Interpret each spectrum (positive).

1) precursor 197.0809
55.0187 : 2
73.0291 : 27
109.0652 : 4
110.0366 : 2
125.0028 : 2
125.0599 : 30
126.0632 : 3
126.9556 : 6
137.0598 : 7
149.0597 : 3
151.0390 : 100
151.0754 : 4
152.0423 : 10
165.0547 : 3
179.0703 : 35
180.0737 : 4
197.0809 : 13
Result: Tentatively beta-Hydroxypropiovanillone, COc1cc(C(=O)CCO)ccc1O (C10H12O4, [M+H]+). Likely class: Organooxygen compounds. Retention time: 131 s.
Fragment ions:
- 73.0291 = C3H5O2+ (C7H8O2 lost)
- 125.0599 = C7H9O2+ (C3H4O2 lost)
- 137.0598 = C8H9O2+ (C2H4O2 lost)
- 151.0390 = C8H7O3+ (C2H6O lost)
- 151.0754 = C9H11O2+ (CH2O2 lost)
- 179.0703 = C10H11O3+ (H2O lost)
- 197.0809 = C10H13O4+ (precursor)
Chance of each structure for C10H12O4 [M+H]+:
- beta-Hydroxypropiovanillone, COc1cc(C(=O)CCO)ccc1O: 0.56
- 3-hydroxy-1-(3-hydroxy-4-methoxyphenyl)propan-1-one, COc1ccc(C(=O)CCO)cc1O: 0.03
- something else: 0.41

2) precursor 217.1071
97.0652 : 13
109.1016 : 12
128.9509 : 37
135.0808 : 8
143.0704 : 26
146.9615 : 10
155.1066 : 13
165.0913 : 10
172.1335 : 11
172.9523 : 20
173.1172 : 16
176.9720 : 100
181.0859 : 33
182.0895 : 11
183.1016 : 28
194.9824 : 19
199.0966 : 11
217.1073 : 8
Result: Composition C10H17O5+; not identified further. This scan alone may not settle the call. Much of the strong signal is not assigned to this ion. Retention time: 132 s.

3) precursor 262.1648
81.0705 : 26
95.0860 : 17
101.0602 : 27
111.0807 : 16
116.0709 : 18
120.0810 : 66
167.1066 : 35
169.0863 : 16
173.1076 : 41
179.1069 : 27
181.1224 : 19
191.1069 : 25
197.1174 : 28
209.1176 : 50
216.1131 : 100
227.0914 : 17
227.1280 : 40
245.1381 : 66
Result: Composition C12H24NO5+; not identified further. This scan alone may not settle the call. Retention time: 132 s.
Fragment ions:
- 81.0705 = C6H9+ (C6H15NO5 lost)
- 95.0860 = C7H11+ (C5H13NO5 lost)
- 101.0602 = C5H9O2+ (C7H15NO3 lost)
- 111.0807 = C7H11O+ (C5H13NO4 lost)
- 167.1066 = C10H15O2+ (C2H9NO3 lost)
- 169.0863 = C9H13O3+ (C3H11NO2 lost)
- 179.1069 = C11H15O2+ (CH9NO3 lost)
- 181.1224 = C11H17O2+ (CH7NO3 lost)
- 191.1069 = C12H15O2+ (H9NO3 lost)
- 197.1174 = C11H17O3+ (CH7NO2 lost)
- 209.1176 = C12H17O3+ (2 H2O + NH3 lost)
- 227.1280 = C12H19O4+ (H2O + NH3 lost)
- 245.1381 = C12H21O5+ (NH3 lost)

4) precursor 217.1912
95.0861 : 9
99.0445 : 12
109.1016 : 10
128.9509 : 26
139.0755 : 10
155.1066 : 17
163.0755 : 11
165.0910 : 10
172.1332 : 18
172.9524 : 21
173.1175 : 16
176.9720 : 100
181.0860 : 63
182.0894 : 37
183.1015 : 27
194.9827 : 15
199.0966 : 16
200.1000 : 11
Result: Ion formula probably C11H25N2O2+. This ion alone may not settle the call. Much of the strong signal is not assigned to this ion. Retention time: 132 s.

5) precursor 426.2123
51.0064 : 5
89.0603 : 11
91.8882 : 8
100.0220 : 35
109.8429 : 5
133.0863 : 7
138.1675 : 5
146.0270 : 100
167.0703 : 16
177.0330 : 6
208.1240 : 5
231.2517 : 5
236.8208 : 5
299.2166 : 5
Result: Ion formula probably C21H32NO8+. This scan alone may not settle the call. Much of the strong signal is not assigned to this ion. Retention time: 132 s.

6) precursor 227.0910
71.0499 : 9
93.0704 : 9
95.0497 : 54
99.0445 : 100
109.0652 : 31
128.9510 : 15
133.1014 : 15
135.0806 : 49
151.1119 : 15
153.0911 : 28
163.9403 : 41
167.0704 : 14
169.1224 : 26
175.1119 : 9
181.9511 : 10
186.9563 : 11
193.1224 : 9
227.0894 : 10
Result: Ion formula probably C11H15O5+. Retention time: 133 s.
Fragment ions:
- 71.0499 = C4H7O+ (C7H8O4 lost)
- 93.0704 = C7H9+ (C4H6O5 lost)
- 95.0497 = C6H7O+ (C5H8O4 lost)
- 99.0445 = C5H7O2+ (C6H8O3 lost)
- 109.0652 = C7H9O+ (C4H6O4 lost)
- 135.0806 = C9H11O+ (C2H4O4 lost)
- 153.0911 = C9H13O2+ (C2H2O3 lost)
- 167.0704 = C9H11O3+ (C2H4O2 lost)
- 227.0894 = C11H15O5+ (precursor)

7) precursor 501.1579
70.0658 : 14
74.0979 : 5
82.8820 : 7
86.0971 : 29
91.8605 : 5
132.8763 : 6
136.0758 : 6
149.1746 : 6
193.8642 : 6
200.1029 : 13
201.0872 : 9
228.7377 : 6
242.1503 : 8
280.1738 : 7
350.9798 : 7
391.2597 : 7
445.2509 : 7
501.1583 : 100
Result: Small ions: 136.0758 C8H10NO+, 86.0971 C5H12N+. Commonly read as 136.0758 (tyrosine immonium), 86.0971 (leucine or isoleucine immonium), though other structures fit. Retention time: 134 s.

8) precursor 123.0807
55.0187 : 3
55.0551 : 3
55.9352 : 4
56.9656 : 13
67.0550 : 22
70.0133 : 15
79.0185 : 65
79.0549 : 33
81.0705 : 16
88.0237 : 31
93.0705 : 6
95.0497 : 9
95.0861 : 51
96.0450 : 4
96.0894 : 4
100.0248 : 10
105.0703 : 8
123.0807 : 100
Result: C8H11O+; most likely C8H10O as [M+H]+. No structure assigned. Retention time: 134 s.
Fragment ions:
- 55.0551 = C4H7+ (C4H4O lost)
- 67.0550 = C5H7+ (C3H4O lost)
- 79.0185 = C5H3O+ (C3H8 lost)
- 79.0549 = C6H7+ (C2H4O lost)
- 81.0705 = C6H9+ (C2H2O lost)
- 93.0705 = C7H9+ (CH2O lost)
- 95.0497 = C6H7O+ (C2H4 lost)
- 95.0861 = C7H11+ (CO lost)
- 105.0703 = C8H9+ (H2O lost)
- 123.0807 = C8H11O+ (precursor)

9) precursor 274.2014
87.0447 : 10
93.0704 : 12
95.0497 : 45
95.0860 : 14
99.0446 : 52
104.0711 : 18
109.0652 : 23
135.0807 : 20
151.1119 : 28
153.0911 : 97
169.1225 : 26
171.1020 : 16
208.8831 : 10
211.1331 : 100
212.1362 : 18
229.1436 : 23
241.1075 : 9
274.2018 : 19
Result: Ion formula probably C14H28NO4+. Retention time: 138 s.
Fragment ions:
- 87.0447 = C4H7O2+ (C10H21NO2 lost)
- 93.0704 = C7H9+ (C7H19NO4 lost)
- 95.0497 = C6H7O+ (C8H21NO3 lost)
- 95.0860 = C7H11+ (C7H17NO4 lost)
- 99.0446 = C5H7O2+ (C9H21NO2 lost)
- 109.0652 = C7H9O+ (C7H19NO3 lost)
- 135.0807 = C9H11O+ (C5H17NO3 lost)
- 169.1225 = C10H17O2+ (C4H11NO2 lost)
- 171.1020 = C9H15O3+ (C5H13NO lost)
- 211.1331 = C12H19O3+ (C2H9NO lost)
- 229.1436 = C12H21O4+ (C2H7N lost)
- 274.2018 = C14H28NO4+ (precursor)

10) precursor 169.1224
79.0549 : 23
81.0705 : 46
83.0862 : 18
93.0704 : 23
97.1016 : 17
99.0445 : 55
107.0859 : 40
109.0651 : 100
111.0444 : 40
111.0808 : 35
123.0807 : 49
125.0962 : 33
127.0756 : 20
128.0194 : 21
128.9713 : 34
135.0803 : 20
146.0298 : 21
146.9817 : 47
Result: C10H17O2+; most likely C10H16O2 as [M+H]+. No structure assigned. Retention time: 138 s.
Fragment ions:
- 79.0549 = C6H7+ (C4H10O2 lost)
- 81.0705 = C6H9+ (C4H8O2 lost)
- 83.0862 = C6H11+ (C4H6O2 lost)
- 93.0704 = C7H9+ (C3H8O2 lost)
- 97.1016 = C7H13+ (C3H4O2 lost)
- 99.0445 = C5H7O2+ (C5H10 lost)
- 107.0859 = C8H11+ (C2H6O2 lost)
- 109.0651 = C7H9O+ (C3H8O lost)
- 111.0444 = C6H7O2+ (C4H10 lost)
- 111.0808 = C7H11O+ (C3H6O lost)
- 123.0807 = C8H11O+ (C2H6O lost)
- 125.0962 = C8H13O+ (C2H4O lost)
- 127.0756 = C7H11O2+ (C3H6 lost)
- 135.0803 = C9H11O+ (CH6O lost)

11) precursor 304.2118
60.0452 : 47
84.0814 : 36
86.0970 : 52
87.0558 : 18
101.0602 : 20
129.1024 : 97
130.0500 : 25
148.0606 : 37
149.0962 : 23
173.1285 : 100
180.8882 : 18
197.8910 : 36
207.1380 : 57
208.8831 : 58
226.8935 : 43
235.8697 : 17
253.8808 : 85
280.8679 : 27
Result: Ion formula probably C15H30NO5+. This scan alone may not settle the call. Much of the strong signal is not assigned to this ion. Retention time: 140 s.

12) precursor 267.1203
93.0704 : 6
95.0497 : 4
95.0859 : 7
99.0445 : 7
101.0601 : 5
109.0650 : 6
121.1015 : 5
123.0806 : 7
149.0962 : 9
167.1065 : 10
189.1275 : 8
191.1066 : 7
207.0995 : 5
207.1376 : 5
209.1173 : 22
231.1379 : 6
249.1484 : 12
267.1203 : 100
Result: C12H20NaO5+; most likely C12H20O5 as [M+Na]+. No structure assigned. Retention time: 140 s.
Fragment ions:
- 93.0704 = C7H9+ (C5H11NaO5 lost)
- 95.0497 = C6H7O+ (C6H13NaO4 lost)
- 95.0859 = C7H11+ (C5H9NaO5 lost)
- 99.0445 = C5H7O2+ (C7H13NaO3 lost)
- 101.0601 = C5H9O2+ (C7H11NaO3 lost)
- 109.0650 = C7H9O+ (C5H11NaO4 lost)
- 121.1015 = C9H13+ (C3H7NaO5 lost)
- 123.0806 = C8H11O+ (C4H9NaO4 lost)
- 149.0962 = C10H13O+ (C2H7NaO4 lost)
- 167.1065 = C10H15O2+ (C2H5NaO3 lost)
- 191.1066 = C12H15O2+ (H5NaO3 lost)
- 207.0995 = C10H16NaO3+ (C2H4O2 lost)
- 209.1173 = C12H17O3+ (H3NaO2 lost)
- 267.1203 = C12H20NaO5+ (precursor)

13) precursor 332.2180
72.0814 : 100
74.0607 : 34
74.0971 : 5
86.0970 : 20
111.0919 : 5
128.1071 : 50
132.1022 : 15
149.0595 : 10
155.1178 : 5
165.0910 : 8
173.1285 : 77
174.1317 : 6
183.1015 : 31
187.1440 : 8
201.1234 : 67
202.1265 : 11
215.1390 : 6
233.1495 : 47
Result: C15H30N3O5+; most likely C15H29N3O5 as [M+H]+. No structure assigned. Likely class: Polypeptides. Retention time: 142 s.
Fragment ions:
- 72.0814 = C4H10N+
- 74.0607 = C3H8NO+
- 74.0971 = C4H12N+
- 86.0970 = C5H12N+
- 111.0919 = C6H11N2+
- 128.1071 = C7H14NO+
- 132.1022 = C6H14NO2+
- 149.0595 = C9H9O2+ (C6H21N3O3 lost)
- 155.1178 = C8H15N2O+ (C7H15NO4 lost)
- 165.0910 = C10H13O2+ (C5H17N3O3 lost)
- 173.1285 = C8H17N2O2+ (C7H13NO3 lost)
- 183.1015 = C10H15O3+ (C5H15N3O2 lost)
- 187.1440 = C9H19N2O2+ (C6H11NO3 lost)
- 201.1234 = C9H17N2O3+ (C6H13NO2 lost)
- 215.1390 = C10H19N2O3+ (C5H11NO2 lost)
- 233.1495 = C10H21N2O4+ (C5H9NO lost)
Chance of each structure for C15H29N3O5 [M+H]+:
- Val-Thr-Leu, CC(C)CC(NC(=O)C(NC(=O)C(N)C(C)C)C(C)O)C(=O)O: 0.16
- Val-Thr-Ile, CCC(C)C(NC(=O)C(NC(=O)C(N)C(C)C)C(C)O)C(=O)O: 0.06
- something else: 0.78

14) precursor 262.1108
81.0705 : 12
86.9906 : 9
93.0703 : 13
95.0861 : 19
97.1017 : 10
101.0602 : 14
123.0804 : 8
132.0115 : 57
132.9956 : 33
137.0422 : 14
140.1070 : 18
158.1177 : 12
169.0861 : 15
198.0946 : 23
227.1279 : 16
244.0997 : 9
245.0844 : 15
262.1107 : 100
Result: C11H20NO4S+; most likely C11H19NO4S as [M+H]+. No structure assigned. Likely class: Carboxylic acids and derivatives. Retention time: 142 s.
Fragment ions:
- 81.0705 = C6H9+ (C5H11NO4S lost)
- 86.9906 = C3H3OS+ (C8H17NO3 lost)
- 93.0703 = C7H9+ (C4H11NO4S lost)
- 95.0861 = C7H11+ (C4H9NO4S lost)
- 97.1017 = C7H13+ (C4H7NO4S lost)
- 101.0602 = C5H9O2+ (C6H11NO2S lost)
- 123.0804 = C8H11O+ (C3H9NO3S lost)
- 132.0115 = C4H6NO2S+ (C7H14O2 lost)
- 132.9956 = C4H5O3S+ (C7H15NO lost)
- 137.0422 = C8H9S+ (C3H11NO4 lost)
- 140.1070 = C8H14NO+ (C3H6O3S lost)
- 158.1177 = C8H16NO2+ (C3H4O2S lost)
- 169.0861 = C9H13O3+ (C2H7NOS lost)
- 198.0946 = C10H16NOS+ (CH2O2 + H2O lost)
- 245.0844 = C11H17O4S+ (NH3 lost)
- 262.1107 = C11H20NO4S+ (precursor)
Chance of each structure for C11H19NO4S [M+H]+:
- O=C(O)CCCCCCC1NC(C(=O)O)CS1 (in silico): 0.20
- something else: 0.80

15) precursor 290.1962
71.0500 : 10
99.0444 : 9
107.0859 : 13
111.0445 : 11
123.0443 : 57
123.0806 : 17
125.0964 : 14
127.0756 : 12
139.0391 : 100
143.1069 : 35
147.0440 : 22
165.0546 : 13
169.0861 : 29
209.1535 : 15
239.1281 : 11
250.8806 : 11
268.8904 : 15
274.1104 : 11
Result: Ion formula probably C14H28NO5+. Retention time: 144 s.
Fragment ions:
- 71.0500 = C4H7O+
- 99.0444 = C5H7O2+ (C9H21NO3 lost)
- 107.0859 = C8H11+ (C6H17NO5 lost)
- 111.0445 = C6H7O2+ (C8H21NO3 lost)
- 123.0443 = C7H7O2+ (C7H21NO3 lost)
- 123.0806 = C8H11O+ (C6H17NO4 lost)
- 125.0964 = C8H13O+ (C6H15NO4 lost)
- 127.0756 = C7H11O2+ (C7H17NO3 lost)
- 139.0391 = C7H7O3+ (C7H21NO2 lost)
- 143.1069 = C8H15O2+ (C6H13NO3 lost)
- 147.0440 = C9H7O2+ (C5H21NO3 lost)
- 209.1535 = C13H21O2+ (CH7NO3 lost)

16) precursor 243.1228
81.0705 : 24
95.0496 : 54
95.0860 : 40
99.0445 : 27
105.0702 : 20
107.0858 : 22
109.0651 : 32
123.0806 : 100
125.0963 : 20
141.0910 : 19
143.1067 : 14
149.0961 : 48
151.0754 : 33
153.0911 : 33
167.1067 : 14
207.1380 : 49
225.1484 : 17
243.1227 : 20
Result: C12H19O5+; most likely C12H18O5 as [M+H]+. No structure assigned. Retention time: 145 s.
Fragment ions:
- 81.0705 = C6H9+ (C6H10O5 lost)
- 95.0496 = C6H7O+ (C6H12O4 lost)
- 95.0860 = C7H11+ (C5H8O5 lost)
- 99.0445 = C5H7O2+ (C7H12O3 lost)
- 105.0702 = C8H9+ (C4H10O5 lost)
- 107.0858 = C8H11+ (C4H8O5 lost)
- 109.0651 = C7H9O+ (C5H10O4 lost)
- 123.0806 = C8H11O+ (C4H8O4 lost)
- 125.0963 = C8H13O+ (C4H6O4 lost)
- 141.0910 = C8H13O2+ (C4H6O3 lost)
- 143.1067 = C8H15O2+ (C4H4O3 lost)
- 149.0961 = C10H13O+ (C2H6O4 lost)
- 151.0754 = C9H11O2+ (C3H8O3 lost)
- 153.0911 = C9H13O2+ (C3H6O3 lost)
- 167.1067 = C10H15O2+ (C2H4O3 lost)
- 243.1227 = C12H19O5+ (precursor)

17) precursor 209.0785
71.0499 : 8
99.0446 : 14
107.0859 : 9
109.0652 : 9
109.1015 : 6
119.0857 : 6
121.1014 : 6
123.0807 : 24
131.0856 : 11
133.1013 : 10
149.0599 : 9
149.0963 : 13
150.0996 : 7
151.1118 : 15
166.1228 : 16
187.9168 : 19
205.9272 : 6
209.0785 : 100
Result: Small ions: 123.0807 C8H11O+, 109.1015 C8H13+, 109.0652 C7H9O+, 107.0859 C8H11+, 99.0446 C5H7O2+. Retention time: 146 s.

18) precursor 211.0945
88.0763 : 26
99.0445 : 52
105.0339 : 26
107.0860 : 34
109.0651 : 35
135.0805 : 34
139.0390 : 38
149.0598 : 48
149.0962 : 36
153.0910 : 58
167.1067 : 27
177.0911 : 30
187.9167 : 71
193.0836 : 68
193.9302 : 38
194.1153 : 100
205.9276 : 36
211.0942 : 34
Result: Precursor loses H2O to 193.0836. Small ions: 139.0390 C7H7O3+, 135.0805 C9H11O+, 99.0445 C5H7O2+, 88.0763 C4H10NO+. Retention time: 147 s.

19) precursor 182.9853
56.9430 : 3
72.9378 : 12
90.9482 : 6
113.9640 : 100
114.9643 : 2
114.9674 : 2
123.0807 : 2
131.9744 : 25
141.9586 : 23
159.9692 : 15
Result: Likely inorganic or metal-containing ion. Retention time: 149 s.

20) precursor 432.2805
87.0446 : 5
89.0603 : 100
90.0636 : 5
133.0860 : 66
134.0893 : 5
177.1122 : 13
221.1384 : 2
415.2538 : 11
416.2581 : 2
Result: [M+NH4]+ of C18H38O10, probably Nonaethylene glycol, OCCOCCOCCOCCOCCOCCOCCOCCOCCO. Likely class: Organooxygen compounds. Retention time: 150 s.
Fragment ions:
- 87.0446 = C4H7O2+
- 89.0603 = C4H9O2+ (*CCOCCO)
- 133.0860 = C6H13O3+ (*CCOCCOCCO)
- 177.1122 = C8H17O4+ (*CCOCCOCCOCCO)
- 415.2538 = C18H39O10+ (NH3 lost)
Chance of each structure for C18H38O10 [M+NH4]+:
- Nonaethylene glycol, OCCOCCOCCOCCOCCOCCOCCOCCOCCO: 0.88
- something else: 0.12

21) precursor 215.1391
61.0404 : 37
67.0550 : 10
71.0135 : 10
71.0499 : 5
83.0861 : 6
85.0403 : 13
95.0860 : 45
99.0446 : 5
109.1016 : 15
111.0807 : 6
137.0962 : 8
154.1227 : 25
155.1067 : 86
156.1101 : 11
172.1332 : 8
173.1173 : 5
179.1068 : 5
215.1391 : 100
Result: Tentatively Dethiobiotin, CC1NC(=O)NC1CCCCCC(=O)O (C10H18N2O3, [M+H]+). Retention time: 150 s.
Fragment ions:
- 67.0550 = C5H7+ (C5H12N2O3 lost)
- 71.0135 = C3H3O2+ (C7H16N2O lost)
- 71.0499 = C4H7O+ (C6H12N2O2 lost)
- 83.0861 = C6H11+ (C4H8N2O3 lost)
- 85.0403 = C3H5N2O+ (C7H14O2 lost)
- 95.0860 = C7H11+ (C3H8N2O3 lost)
- 99.0446 = C5H7O2+ (C5H12N2O lost)
- 109.1016 = C8H13+ (C2H6N2O3 lost)
- 111.0807 = C7H11O+ (C3H8N2O2 lost)
- 137.0962 = C9H13O+ (CH6N2O2 lost)
- 154.1227 = C9H16NO+ (CH3NO2 lost)
- 155.1067 = C9H15O2+ (CH4N2O lost)
- 172.1332 = C9H18NO2+ (HNCO lost)
- 173.1173 = C9H17O3+ (CH2N2 lost)
- 215.1391 = C10H19N2O3+ (precursor)
Chance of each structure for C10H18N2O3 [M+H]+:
- Dethiobiotin, CC1NC(=O)NC1CCCCCC(=O)O: 0.58
- something else: 0.42

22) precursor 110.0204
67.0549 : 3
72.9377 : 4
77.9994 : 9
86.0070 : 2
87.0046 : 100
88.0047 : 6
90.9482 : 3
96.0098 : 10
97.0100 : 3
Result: Probably not a sample metabolite as such: magnesium adduct ion, MgC2H4N3O+. This scan alone may not settle the call. Retention time: 151 s.

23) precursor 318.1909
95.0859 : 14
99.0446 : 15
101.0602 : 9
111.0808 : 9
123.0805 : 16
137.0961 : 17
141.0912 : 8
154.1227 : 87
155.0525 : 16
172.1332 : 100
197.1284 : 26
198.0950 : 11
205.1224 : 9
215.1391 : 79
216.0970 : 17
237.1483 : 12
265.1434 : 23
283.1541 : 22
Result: Composition C15H28NO6+; not identified further. This scan alone may not settle the call. Retention time: 151 s.
Fragment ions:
- 95.0859 = C7H11+
- 99.0446 = C5H7O2+
- 101.0602 = C5H9O2+
- 111.0808 = C7H11O+
- 123.0805 = C8H11O+ (C7H17NO5 lost)
- 137.0961 = C9H13O+ (C6H15NO5 lost)
- 141.0912 = C8H13O2+ (C7H15NO4 lost)
- 154.1227 = C9H16NO+ (C6H12O5 lost)
- 172.1332 = C9H18NO2+ (C6H10O4 lost)
- 205.1224 = C13H17O2+ (C2H11NO4 lost)
- 237.1483 = C14H21O3+ (CH7NO3 lost)
- 265.1434 = C15H21O4+ (2 H2O + NH3 lost)
- 283.1541 = C15H23O5+ (H2O + NH3 lost)

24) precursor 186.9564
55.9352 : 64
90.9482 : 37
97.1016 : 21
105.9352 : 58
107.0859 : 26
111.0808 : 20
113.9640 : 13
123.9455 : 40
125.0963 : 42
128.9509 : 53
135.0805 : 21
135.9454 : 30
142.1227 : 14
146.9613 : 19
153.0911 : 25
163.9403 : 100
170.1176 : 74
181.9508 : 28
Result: Likely inorganic or metal-containing ion. Retention time: 152 s.

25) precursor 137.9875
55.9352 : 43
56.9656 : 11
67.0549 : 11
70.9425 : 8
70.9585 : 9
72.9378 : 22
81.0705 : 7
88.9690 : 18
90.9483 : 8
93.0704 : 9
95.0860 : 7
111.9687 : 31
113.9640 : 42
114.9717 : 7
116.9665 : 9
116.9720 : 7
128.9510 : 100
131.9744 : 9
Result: Likely inorganic or metal-containing ion. Retention time: 153 s.

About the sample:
Organism: Homo sapiens
Instrument: Q Exactive
Study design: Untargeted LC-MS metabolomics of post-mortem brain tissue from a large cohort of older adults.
Material: brain tissue
Study: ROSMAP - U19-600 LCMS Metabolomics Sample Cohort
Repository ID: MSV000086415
